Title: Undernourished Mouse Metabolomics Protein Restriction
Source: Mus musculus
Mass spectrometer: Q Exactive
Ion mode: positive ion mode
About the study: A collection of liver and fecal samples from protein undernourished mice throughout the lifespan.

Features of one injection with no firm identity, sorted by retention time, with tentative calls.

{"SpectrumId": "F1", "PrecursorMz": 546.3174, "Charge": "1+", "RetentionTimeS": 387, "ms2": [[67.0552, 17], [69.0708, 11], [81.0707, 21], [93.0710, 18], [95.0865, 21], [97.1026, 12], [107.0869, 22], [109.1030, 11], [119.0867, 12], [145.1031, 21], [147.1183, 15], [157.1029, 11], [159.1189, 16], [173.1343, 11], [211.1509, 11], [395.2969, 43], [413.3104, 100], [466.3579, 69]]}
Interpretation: Losses from the precursor: SO3 to 466.3579. Fragments with one fitting formula: 119.0867 C9H11+, 107.0869 C8H11+, 97.1026 C7H13+, 95.0865 C7H11+, 93.0710 C7H9+, 81.0707 C6H9+, 69.0708 C5H9+, 67.0552 C5H7+.

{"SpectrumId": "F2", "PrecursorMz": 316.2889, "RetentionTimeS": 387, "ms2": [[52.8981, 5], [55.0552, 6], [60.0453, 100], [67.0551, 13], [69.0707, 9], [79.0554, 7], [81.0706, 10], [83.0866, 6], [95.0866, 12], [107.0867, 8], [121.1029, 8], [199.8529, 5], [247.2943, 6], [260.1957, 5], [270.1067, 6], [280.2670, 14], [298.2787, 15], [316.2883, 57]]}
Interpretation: Losses from the precursor: H2O to 298.2787, 2 H2O to 280.2670. Fragments with one fitting formula: 107.0867 C8H11+, 95.0866 C7H11+, 83.0866 C6H11+, 81.0706 C6H9+, 79.0554 C6H7+, 69.0707 C5H9+, 67.0551 C5H7+, 60.0453 C2H6NO+, 55.0552 C4H7+.

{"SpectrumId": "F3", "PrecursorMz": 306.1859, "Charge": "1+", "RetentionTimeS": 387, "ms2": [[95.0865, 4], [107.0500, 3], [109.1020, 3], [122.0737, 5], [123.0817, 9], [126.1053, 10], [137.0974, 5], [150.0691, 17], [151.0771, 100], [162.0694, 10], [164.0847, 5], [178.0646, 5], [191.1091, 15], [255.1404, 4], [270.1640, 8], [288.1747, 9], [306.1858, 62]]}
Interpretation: Ranked ion formulas (unconfirmed): C13H28N3O3S+ (score 0.68, explains 97%). Top candidate: [M+H]+ of C13H27N3O3S. If C13H28N3O3S+: assigned ions: 288.1747 C13H26N3O2S+, 270.1640 C13H24N3OS+, 178.0646 C5H12N3O2S+, 164.0847 C5H14N3OS+, 162.0694 C5H12N3OS+, 150.0691 C4H12N3OS+, 137.0974 C9H13O+, 123.0817 C8H11O+, 122.0737 C3H12N3S+, 95.0865 C7H11+.

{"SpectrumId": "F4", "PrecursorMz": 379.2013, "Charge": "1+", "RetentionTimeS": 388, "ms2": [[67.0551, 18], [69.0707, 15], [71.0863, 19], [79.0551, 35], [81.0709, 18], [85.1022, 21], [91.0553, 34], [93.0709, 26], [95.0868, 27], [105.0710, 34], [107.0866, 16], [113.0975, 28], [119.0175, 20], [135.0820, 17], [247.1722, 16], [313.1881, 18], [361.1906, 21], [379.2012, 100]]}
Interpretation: Losses from the precursor: H2O to 361.1906. Fragments with one fitting formula: 113.0975 C7H13O+, 107.0866 C8H11+, 105.0710 C8H9+, 95.0868 C7H11+, 93.0709 C7H9+, 91.0553 C7H7+, 85.1022 C6H13+, 81.0709 C6H9+, 79.0551 C6H7+, 71.0863 C5H11+, 69.0707 C5H9+, 67.0551 C5H7+. Commonly read as 91.0553 (benzyl or tropylium), though other structures fit. Ranked ion formulas (unconfirmed): C15H31N4O5S+ (score 0.24, explains 100%).

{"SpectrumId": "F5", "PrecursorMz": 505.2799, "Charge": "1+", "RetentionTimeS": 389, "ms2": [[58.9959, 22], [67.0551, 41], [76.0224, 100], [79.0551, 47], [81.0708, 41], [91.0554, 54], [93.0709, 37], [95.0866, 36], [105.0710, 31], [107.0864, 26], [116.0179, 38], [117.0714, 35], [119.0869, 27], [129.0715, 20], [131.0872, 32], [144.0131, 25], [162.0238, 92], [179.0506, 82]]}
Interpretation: Fragments with one fitting formula: 119.0869 C9H11+, 107.0864 C8H11+, 105.0710 C8H9+, 95.0866 C7H11+, 93.0709 C7H9+, 91.0554 C7H7+, 81.0708 C6H9+, 79.0551 C6H7+, 67.0551 C5H7+. Commonly read as 91.0554 (benzyl or tropylium), though other structures fit.

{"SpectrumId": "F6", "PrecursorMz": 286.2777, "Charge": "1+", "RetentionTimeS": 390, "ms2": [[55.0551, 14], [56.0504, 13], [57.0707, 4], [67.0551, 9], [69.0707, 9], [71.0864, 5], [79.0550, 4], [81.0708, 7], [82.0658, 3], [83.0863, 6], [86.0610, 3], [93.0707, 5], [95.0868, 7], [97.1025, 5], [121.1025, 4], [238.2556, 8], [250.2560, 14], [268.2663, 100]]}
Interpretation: Losses from the precursor: H2O to 268.2663, 2 H2O to 250.2560. Fragments with one fitting formula: 83.0863 C6H11+, 81.0708 C6H9+, 69.0707 C5H9+, 67.0551 C5H7+, 56.0504 C3H6N+, 55.0551 C4H7+.

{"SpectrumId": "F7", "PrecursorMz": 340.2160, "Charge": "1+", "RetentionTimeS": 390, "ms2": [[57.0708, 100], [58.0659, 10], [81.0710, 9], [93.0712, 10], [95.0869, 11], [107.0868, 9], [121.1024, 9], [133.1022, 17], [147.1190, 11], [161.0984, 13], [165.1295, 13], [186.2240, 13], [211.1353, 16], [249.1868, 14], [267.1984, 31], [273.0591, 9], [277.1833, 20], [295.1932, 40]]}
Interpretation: Losses from the precursor: CH3NO to 295.1932. Fragments with one fitting formula: 133.1022 C10H13+, 121.1024 C9H13+, 107.0868 C8H11+, 95.0869 C7H11+, 93.0712 C7H9+, 81.0710 C6H9+, 58.0659 C3H8N+, 57.0708 C4H9+.

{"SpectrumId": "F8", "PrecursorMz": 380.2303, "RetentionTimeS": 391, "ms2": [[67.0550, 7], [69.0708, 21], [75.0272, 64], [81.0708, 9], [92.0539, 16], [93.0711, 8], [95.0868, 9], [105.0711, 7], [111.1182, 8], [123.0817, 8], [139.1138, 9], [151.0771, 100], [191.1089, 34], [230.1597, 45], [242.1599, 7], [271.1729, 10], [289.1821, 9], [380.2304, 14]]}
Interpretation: Fragments with one fitting formula: 123.0817 C8H11O+, 111.1182 C8H15+, 105.0711 C8H9+, 95.0868 C7H11+, 93.0711 C7H9+, 81.0708 C6H9+, 69.0708 C5H9+, 67.0550 C5H7+.

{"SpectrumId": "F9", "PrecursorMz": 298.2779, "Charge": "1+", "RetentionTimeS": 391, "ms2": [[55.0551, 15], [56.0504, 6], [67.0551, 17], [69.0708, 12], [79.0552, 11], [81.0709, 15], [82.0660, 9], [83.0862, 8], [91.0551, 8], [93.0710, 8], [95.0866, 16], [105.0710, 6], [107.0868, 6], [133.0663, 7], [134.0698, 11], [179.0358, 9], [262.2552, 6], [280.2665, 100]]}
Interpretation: Losses from the precursor: H2O to 280.2665. Fragments with one fitting formula: 95.0866 C7H11+, 93.0710 C7H9+, 91.0551 C7H7+, 83.0862 C6H11+, 82.0660 C5H8N+, 81.0709 C6H9+, 79.0552 C6H7+, 69.0708 C5H9+, 67.0551 C5H7+, 56.0504 C3H6N+, 55.0551 C4H7+.

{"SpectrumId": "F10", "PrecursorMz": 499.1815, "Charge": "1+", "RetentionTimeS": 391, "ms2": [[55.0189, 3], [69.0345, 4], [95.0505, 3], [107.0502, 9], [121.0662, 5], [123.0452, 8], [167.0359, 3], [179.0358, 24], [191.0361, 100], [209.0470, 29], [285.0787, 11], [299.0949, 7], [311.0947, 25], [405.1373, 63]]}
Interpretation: Fragments with one fitting formula: 123.0452 C7H7O2+, 107.0502 C7H7O+.

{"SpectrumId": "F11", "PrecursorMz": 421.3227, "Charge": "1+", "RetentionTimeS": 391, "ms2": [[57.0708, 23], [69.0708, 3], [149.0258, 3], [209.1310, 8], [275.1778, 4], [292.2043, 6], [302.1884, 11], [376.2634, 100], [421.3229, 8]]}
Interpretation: Losses from the precursor: C2H7N to 376.2634. Ranked ion formulas (unconfirmed): C28H41N2O+ (score 0.71, explains 78%). Top candidate: [M+H]+ of C28H40N2O. If C28H41N2O+: fragments: 376.2634 C26H34NO+, 292.2043 C21H26N+, 209.1310 C16H17+, 57.0708 C4H9+.

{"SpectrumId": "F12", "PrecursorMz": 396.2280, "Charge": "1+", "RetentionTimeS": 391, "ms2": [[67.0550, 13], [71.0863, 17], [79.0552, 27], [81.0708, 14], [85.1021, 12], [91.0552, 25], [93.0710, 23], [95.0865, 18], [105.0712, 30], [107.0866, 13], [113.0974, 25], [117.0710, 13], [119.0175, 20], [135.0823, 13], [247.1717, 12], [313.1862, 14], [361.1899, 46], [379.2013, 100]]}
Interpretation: Losses from the precursor: NH3 to 379.2013, H2O + NH3 to 361.1899. Fragments with one fitting formula: 117.0710 C9H9+, 113.0974 C7H13O+, 107.0866 C8H11+, 105.0712 C8H9+, 95.0865 C7H11+, 93.0710 C7H9+, 91.0552 C7H7+, 85.1021 C6H13+, 81.0708 C6H9+, 79.0552 C6H7+, 71.0863 C5H11+, 67.0550 C5H7+. Commonly read as 91.0552 (benzyl or tropylium), though other structures fit. Ranked ion formulas (unconfirmed): C18H35N3NaO3S+ (score 0.22, explains 100%).

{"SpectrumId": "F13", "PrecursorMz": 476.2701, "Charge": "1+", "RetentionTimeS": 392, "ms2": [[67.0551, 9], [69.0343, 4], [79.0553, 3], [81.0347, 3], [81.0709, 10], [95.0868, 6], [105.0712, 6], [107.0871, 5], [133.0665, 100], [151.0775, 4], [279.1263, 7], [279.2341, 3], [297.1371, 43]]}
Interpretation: Best ion formula, uncertain: C23H42NO7S+. This scan alone may not settle the call. Much of the strong signal is not assigned to this ion.

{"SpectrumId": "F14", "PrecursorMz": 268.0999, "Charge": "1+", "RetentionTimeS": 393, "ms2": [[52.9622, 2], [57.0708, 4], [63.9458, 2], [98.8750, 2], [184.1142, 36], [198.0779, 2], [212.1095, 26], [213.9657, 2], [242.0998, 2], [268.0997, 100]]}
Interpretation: Ion formula C16H14NO3+; adduct and structure open. This scan alone may not settle the call.

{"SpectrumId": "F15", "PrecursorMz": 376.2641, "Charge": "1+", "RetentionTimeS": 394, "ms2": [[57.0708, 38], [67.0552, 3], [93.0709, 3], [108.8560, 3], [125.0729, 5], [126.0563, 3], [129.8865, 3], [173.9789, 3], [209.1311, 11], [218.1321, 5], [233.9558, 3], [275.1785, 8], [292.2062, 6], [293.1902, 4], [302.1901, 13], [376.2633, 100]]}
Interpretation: Fragments with one fitting formula: 126.0563 C6H8NO2+, 93.0709 C7H9+, 67.0552 C5H7+, 57.0708 C4H9+.

{"SpectrumId": "F16", "PrecursorMz": 393.2906, "RetentionTimeS": 395, "ms2": [[57.0707, 21, "C4H9+"], [107.0503, 10, "C7H7O+"], [121.0297, 4, "C7H5O2+"], [147.0458, 6], [149.0250, 8], [167.0359, 9], [179.0359, 56], [197.0468, 14], [209.1301, 4, "C11H17N2O2+ loss of C10H20N2O"], [275.1779, 5, "C16H23N2O2+ loss of C5H14N2O"], [287.0944, 24], [292.2053, 3], [293.1886, 3], [299.0945, 34], [302.1891, 9], [376.2631, 100, "C21H34N3O3+ loss of NH3"]]}
Interpretation: [M+NH4]+ of C21H33N3O3, probably CC(C)(C)C(=O)Nc1cc(NC(=O)C(C)(C)C)cc(NC(=O)C(C)(C)C)c1. (p = 0.75).
Chance of each structure for C21H33N3O3 [M+NH4]+: CC(C)(C)C(=O)Nc1cc(NC(=O)C(C)(C)C)cc(NC(=O)C(C)(C)C)c1: 0.75 | something else: 0.25

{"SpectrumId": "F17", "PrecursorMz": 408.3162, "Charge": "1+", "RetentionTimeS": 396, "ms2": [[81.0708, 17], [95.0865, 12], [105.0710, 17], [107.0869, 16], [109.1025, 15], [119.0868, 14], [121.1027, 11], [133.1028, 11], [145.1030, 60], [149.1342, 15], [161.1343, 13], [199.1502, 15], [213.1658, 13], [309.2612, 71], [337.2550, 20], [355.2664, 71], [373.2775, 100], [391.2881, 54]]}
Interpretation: Losses from the precursor: NH3 to 391.2881, H2O + NH3 to 373.2775. Fragments with one fitting formula: 121.1027 C9H13+, 119.0868 C9H11+, 109.1025 C8H13+, 107.0869 C8H11+, 105.0710 C8H9+, 95.0865 C7H11+, 81.0708 C6H9+. Ranked ion formulas (unconfirmed): C21H46NO4S+ (score 0.14, explains 78%).

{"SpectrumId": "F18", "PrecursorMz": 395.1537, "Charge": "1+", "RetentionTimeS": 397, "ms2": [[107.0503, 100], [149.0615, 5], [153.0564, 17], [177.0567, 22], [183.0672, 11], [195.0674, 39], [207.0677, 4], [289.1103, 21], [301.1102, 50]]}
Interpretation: Fragments with one fitting formula: 107.0503 C7H7O+. Ranked ion formulas (unconfirmed): C23H24ClN2O2+ (score 0.31, explains 100%); C22H24N2O3P+ (score 0.12, explains 97%).

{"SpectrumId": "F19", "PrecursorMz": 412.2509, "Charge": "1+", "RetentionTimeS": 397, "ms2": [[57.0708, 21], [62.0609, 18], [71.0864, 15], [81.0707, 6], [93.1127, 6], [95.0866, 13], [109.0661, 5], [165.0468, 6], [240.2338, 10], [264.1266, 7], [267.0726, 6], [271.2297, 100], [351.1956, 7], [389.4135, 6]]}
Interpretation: Ion formula C18H39NO7P+; adduct and structure open.

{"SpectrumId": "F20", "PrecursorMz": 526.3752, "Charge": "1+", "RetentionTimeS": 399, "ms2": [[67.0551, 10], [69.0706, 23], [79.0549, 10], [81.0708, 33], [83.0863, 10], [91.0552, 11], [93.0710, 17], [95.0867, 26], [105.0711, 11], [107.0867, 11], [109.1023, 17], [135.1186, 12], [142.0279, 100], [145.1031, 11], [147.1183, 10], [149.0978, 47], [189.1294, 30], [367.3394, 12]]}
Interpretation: Fragments with one fitting formula: 109.1023 C8H13+, 107.0867 C8H11+, 105.0711 C8H9+, 95.0867 C7H11+, 93.0710 C7H9+, 91.0552 C7H7+, 83.0863 C6H11+, 81.0708 C6H9+, 79.0549 C6H7+, 69.0706 C5H9+, 67.0551 C5H7+.

{"SpectrumId": "F21", "PrecursorMz": 391.2888, "Charge": "1+", "RetentionTimeS": 399, "ms2": [[81.0707, 21, "C6H9+"], [93.0708, 16, "C7H9+"], [95.0867, 16, "C7H11+"], [105.0712, 21, "C8H9+"], [107.0866, 20, "C8H11+"], [109.1025, 15, "C8H13+"], [119.0867, 14, "C9H11+"], [121.1024, 14, "C9H13+"], [133.1027, 14, "C10H13+"], [145.1028, 78], [147.1186, 13], [149.1340, 19, "C11H17+"], [159.1188, 16], [199.1504, 19], [309.2608, 100], [337.2552, 28, "C24H33O+ loss of 3 H2O"], [355.2666, 86, "C24H35O2+ loss of 2 H2O"], [373.2770, 59, "C24H37O3+ loss of H2O"]]}
Interpretation: Ion formula C24H39O4+; adduct and structure open. Likely class: Steroids and steroid derivatives. This scan alone may not settle the call. (p = 0.95)

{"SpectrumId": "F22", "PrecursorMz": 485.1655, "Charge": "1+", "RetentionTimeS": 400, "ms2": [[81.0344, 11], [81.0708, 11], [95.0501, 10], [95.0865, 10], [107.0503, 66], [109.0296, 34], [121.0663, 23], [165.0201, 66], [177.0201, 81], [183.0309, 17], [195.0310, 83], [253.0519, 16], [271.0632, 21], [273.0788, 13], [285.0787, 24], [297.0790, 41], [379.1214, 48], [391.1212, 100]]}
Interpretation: Fragments with one fitting formula: 109.0296 C6H5O2+, 107.0503 C7H7O+, 95.0865 C7H11+, 95.0501 C6H7O+, 81.0708 C6H9+.

{"SpectrumId": "F23", "PrecursorMz": 378.2893, "RetentionTimeS": 401, "ms2": [[55.0551, 37, "C4H7+"], [57.0343, 35, "C3H5O+"], [57.0708, 18, "C4H9+"], [67.0551, 30, "C5H7+"], [69.0708, 22, "C5H9+"], [71.0499, 18, "C4H7O+"], [79.0550, 14, "C6H7+"], [81.0710, 34, "C6H9+"], [83.0864, 32, "C6H11+"], [85.0658, 27, "C5H9O+"], [93.0711, 20, "C7H9+"], [95.0866, 41, "C7H11+"], [97.0661, 36, "C6H9O+"], [99.0452, 18, "C5H7O2+"], [109.1024, 19, "C8H13+"], [287.2249, 27], [325.2410, 64], [343.2513, 100, "C19H35O5+ loss of H2O + NH3"]]}
Interpretation: Best ion formula, uncertain: C19H40NO6+. This scan alone may not settle the call. (p = 0.63)

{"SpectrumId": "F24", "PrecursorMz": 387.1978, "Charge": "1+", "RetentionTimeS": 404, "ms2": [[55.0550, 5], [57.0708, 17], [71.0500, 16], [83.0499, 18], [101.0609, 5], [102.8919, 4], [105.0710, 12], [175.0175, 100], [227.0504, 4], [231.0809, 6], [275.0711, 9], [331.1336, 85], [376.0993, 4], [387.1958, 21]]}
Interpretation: Losses from the precursor: C4H8 to 331.1336. Fragments with one fitting formula: 105.0710 C8H9+, 57.0708 C4H9+. Ranked ion formulas (unconfirmed): C26H27O3+ (score 0.29, explains 92%).

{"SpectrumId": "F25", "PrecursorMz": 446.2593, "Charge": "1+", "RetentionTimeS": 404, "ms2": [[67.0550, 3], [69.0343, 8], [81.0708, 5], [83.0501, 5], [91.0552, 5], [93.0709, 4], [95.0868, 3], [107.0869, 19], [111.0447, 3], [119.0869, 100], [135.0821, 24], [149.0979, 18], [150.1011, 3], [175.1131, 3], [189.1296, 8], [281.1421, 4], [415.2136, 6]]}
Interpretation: Fragments with one fitting formula: 107.0869 C8H11+, 91.0552 C7H7+.
